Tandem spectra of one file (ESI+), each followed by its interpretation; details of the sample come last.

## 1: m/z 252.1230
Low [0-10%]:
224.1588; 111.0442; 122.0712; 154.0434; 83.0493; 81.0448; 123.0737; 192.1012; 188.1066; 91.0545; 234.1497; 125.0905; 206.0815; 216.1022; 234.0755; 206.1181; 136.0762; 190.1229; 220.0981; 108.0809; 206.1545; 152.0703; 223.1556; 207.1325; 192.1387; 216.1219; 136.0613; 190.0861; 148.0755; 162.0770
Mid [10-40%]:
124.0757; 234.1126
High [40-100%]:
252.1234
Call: Peaks explained: 234.1126 C13H16NO3+, 124.0757 C7H10NO+. Ion C13H18NO4+, likely [M+H]+ of C13H17NO4; structure open. Retention time: 0.7 min.

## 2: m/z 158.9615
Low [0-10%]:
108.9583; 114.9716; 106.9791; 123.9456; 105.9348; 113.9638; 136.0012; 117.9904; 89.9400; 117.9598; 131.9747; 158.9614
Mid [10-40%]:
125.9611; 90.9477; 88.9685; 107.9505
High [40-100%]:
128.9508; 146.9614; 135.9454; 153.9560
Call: Reads as inorganic or metal-containing ion. Retention time: 0.5 min.

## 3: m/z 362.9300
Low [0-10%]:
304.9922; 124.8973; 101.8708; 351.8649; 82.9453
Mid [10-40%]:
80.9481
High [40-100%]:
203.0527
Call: Reads as inorganic or metal-containing ion. A better scan would help confirm this. Retention time: 0.6 min.

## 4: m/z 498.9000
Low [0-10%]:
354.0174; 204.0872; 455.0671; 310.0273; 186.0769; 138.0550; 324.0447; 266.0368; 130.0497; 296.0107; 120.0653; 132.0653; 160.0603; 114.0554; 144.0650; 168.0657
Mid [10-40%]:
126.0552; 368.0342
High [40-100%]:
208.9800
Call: Reads as inorganic or metal-containing ion. A better scan would help confirm this. Retention time: 0.6 min.

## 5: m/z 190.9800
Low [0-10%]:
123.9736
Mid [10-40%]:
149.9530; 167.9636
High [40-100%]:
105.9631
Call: Reads as inorganic or metal-containing ion. Retention time: 0.6 min.

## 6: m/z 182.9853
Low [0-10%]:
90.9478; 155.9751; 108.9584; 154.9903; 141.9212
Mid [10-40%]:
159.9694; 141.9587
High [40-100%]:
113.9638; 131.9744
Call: Reads as inorganic or metal-containing ion. Retention time: 0.5 min.

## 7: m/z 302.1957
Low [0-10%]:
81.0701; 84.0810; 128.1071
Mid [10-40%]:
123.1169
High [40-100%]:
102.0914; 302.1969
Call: Tentatively CC1(C)CC(OC(=O)CCC(=O)O)CC(C)(C)N1CCO or a related isomer (C15H27NO5, [M+H]+). Retention time: 0.7 min.
Ranked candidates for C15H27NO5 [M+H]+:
  CC1(C)CC(OC(=O)CCC(=O)O)CC(C)(C)N1CCO: 38%
  CC1(C)CC(O)CC(C)(C)N1CCOC(=O)CCC(=O)O: 5%
  CCON1C(C)(C)CC(OC(=O)CCC(=O)O)CC1(C)C: 4%
  CC(O)N1C(C)(C)CC(OC(=O)CCC(=O)O)CC1(C)C: 3%
  not listed: 50%

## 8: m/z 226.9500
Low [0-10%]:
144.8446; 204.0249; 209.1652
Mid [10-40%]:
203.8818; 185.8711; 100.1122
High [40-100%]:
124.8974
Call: Reads as inorganic or metal-containing ion. Retention time: 0.6 min.

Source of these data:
Sample origin: Pseudo-nitzschia subpacifica
Mass spectrometer: Q-Exactive
Material: culture dissolved organic matter
Extract: unfiltered
Data set: Pseudonitzschia Metabolomes
